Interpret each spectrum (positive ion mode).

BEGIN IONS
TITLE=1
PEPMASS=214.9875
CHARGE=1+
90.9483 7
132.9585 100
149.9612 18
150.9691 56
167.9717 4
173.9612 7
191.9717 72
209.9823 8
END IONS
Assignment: Likely inorganic or metal-containing ion. Retention time: 0.3 min.

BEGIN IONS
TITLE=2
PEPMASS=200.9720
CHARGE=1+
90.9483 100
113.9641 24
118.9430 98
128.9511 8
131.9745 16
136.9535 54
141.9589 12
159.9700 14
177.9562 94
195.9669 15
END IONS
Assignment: Likely inorganic or metal-containing ion. Retention time: 0.3 min.

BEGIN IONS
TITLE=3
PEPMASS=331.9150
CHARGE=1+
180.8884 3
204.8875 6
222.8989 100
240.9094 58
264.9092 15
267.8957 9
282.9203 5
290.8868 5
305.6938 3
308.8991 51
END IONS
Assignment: Likely inorganic or metal-containing ion. Retention time: 0.3 min.

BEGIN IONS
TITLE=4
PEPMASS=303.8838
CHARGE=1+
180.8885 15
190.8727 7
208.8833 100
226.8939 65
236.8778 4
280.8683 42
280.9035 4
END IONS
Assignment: Likely inorganic or metal-containing ion. Retention time: 0.3 min.

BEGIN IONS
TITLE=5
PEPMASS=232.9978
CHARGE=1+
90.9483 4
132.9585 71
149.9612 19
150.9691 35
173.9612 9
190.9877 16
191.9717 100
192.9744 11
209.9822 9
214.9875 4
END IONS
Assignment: Likely inorganic or metal-containing ion. Retention time: 0.3 min.

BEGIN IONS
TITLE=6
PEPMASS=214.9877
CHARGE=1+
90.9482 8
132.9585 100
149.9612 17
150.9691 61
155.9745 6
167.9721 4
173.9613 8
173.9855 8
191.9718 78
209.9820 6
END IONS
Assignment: Likely inorganic or metal-containing ion. Retention time: 0.4 min.

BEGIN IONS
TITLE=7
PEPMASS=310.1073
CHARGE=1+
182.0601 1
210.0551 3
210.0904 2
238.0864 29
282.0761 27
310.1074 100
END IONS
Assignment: Ion formula probably C18H16NO4+. Retention time: 4.2 min.
Peak assignments: 210.0551 = C13H8NO2+; 238.0864 = C15H12NO2+ (C3H4O2 lost); 282.0761 = C16H12NO4+ (C2H4 lost); 310.1074 = C18H16NO4+ precursor

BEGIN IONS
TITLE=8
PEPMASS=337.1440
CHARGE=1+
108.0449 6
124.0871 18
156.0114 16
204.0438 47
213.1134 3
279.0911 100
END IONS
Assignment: Formula candidates: C14H21N6O2S+, score 0.12. Fragments with one fitting formula: 124.0871 C6H10N3+, 108.0449 C6H6NO+. Retention time: 4.7 min.

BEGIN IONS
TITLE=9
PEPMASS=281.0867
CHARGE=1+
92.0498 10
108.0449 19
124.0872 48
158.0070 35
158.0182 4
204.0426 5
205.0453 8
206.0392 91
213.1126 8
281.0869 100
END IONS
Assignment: Fragments with one fitting formula: 124.0872 C6H10N3+, 108.0449 C6H6NO+, 92.0498 C6H6N+. Retention time: 4.8 min.

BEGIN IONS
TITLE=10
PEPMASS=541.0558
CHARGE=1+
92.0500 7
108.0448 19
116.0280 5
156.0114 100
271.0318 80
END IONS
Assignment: Possibly a dimer of the ion at 271.0318. Fragments with one fitting formula: 108.0448 C6H6NO+, 92.0500 C6H6N+. Retention time: 5.0 min.

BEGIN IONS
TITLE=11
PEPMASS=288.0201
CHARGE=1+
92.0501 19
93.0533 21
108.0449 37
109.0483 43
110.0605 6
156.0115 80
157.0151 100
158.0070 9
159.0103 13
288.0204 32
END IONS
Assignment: Composition C10H11ClN3O3S+; not identified further. Retention time: 5.4 min.
Peak assignments: 92.0501 = C6H6N+; 108.0449 = C6H6NO+; 110.0605 = C6H8NO+; 156.0115 = C6H6NO2S+; 159.0103 = C4H5N3O2S+•; 288.0204 = C10H11ClN3O3S+ precursor

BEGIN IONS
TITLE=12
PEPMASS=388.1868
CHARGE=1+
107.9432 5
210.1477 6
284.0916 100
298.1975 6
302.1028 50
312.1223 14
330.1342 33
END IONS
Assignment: Formula candidates: C20H26N3O5+, score 0.76. If right, neutral C20H25N3O5, [M+H]+. Assuming C20H26N3O5+: fragments: 330.1342 C18H20NO5+, 312.1223 C18H18NO4+, 302.1028 C16H16NO5+, 284.0916 C16H14NO4+. Retention time: 6.7 min.

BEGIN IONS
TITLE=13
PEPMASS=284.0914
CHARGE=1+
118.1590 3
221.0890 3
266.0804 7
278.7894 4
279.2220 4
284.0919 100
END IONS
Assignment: Ion formula probably C16H14NO4+. A better scan would help confirm this. Retention time: 6.8 min.

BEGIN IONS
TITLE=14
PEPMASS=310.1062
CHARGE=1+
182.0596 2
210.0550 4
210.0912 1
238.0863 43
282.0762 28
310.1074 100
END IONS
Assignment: Ion formula probably C18H16NO4+. Retention time: 7.6 min.
Peak assignments: 210.0550 = C13H8NO2+; 238.0863 = C15H12NO2+ (C3H4O2 lost); 282.0762 = C16H12NO4+ (C2H4 lost); 310.1074 = C18H16NO4+ precursor

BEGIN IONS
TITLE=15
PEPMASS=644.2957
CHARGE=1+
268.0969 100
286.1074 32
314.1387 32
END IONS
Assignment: Likely Coumarin 314, CCOC(=O)c1cc2cc3c4c(c2oc1=O)CCCN4CCC3 (C18H19NO4, [2M+NH4]+). This ion alone may not settle the call. Retention time: 7.6 min.
Peak assignments: 268.0969 = C16H14NO3+ (piece *C(=O)c1cc2cc3c4c(c2oc1=O)CCCN4CCC3); 286.1074 = C16H16NO4+ (piece *OC(=O)c1cc2cc3c4c(c2oc1=O)CCCN4CCC3); 314.1387 = C18H20NO4+

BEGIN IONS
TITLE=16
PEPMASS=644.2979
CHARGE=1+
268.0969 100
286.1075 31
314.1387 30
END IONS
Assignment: Likely Coumarin 314, CCOC(=O)c1cc2cc3c4c(c2oc1=O)CCCN4CCC3 (C18H19NO4, [2M+NH4]+). Likely class: Coumarins and derivatives. This ion alone may not settle the call. Retention time: 7.6 min.
Peak assignments: 268.0969 = C16H14NO3+ (piece *C(=O)c1cc2cc3c4c(c2oc1=O)CCCN4CCC3); 286.1075 = C16H16NO4+ (piece *OC(=O)c1cc2cc3c4c(c2oc1=O)CCCN4CCC3); 314.1387 = C18H20NO4+

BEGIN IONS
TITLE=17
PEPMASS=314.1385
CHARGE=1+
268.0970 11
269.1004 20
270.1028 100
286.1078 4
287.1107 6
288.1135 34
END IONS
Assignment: Composition C18H20NO4+; not identified further. Some main peaks are unassigned, so the spectrum may be mixed. Retention time: 7.7 min.

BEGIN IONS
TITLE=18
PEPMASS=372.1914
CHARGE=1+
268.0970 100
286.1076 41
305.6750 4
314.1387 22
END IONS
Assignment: Formula candidates: C20H26N3O4+, score 0.77. If right, neutral C20H25N3O4, [M+H]+. Assuming C20H26N3O4+: peaks explained: 314.1387 C18H20NO4+, 286.1076 C16H16NO4+, 268.0970 C16H14NO3+. Retention time: 7.8 min.

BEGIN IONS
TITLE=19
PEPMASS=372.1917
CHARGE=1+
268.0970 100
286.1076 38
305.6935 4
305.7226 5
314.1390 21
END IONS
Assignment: Formula candidates: C20H26N3O4+, score 0.71. If right, neutral C20H25N3O4, [M+H]+. Assuming C20H26N3O4+: peaks explained: 314.1390 C18H20NO4+, 286.1076 C16H16NO4+, 268.0970 C16H14NO3+. Retention time: 7.9 min.

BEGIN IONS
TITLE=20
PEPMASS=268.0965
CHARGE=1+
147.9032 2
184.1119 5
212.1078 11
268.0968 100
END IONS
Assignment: Composition C16H14NO3+; not identified further. Retention time: 8.0 min.
Ranked candidates for C16H15NO4 [M+H-H2O]+: 0.30 Coumarin 343, O=C(O)c1cc2cc3c4c(c2oc1=O)CCCN4CCC3; 0.70 none of these
Peak assignments: 184.1119 = C13H14N+ (C3O3 lost); 212.1078 = C14H14NO+ (C2O2 lost); 268.0968 = C16H14NO3+ precursor

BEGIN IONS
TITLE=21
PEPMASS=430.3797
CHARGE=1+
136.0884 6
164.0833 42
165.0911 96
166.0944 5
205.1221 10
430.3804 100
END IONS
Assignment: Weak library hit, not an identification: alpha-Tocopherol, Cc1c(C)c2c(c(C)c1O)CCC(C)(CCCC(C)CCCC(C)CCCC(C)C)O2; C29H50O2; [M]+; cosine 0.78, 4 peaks. Retention time: 8.5 min.

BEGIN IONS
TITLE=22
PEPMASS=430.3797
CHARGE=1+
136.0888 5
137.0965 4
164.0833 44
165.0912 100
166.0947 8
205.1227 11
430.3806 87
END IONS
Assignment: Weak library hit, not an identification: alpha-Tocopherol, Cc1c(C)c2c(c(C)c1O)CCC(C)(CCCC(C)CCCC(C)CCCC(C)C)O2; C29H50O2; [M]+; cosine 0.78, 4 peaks. Retention time: 8.6 min.

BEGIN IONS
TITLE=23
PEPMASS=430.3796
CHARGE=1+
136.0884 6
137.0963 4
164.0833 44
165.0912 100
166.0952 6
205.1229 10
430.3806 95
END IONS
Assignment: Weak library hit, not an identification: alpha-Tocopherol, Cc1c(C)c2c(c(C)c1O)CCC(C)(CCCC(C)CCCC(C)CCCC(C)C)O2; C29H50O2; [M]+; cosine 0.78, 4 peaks. Retention time: 8.7 min.

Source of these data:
Mass spectrometer: Q Exactive
Method: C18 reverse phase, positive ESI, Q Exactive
Run type: pooled QC
Title: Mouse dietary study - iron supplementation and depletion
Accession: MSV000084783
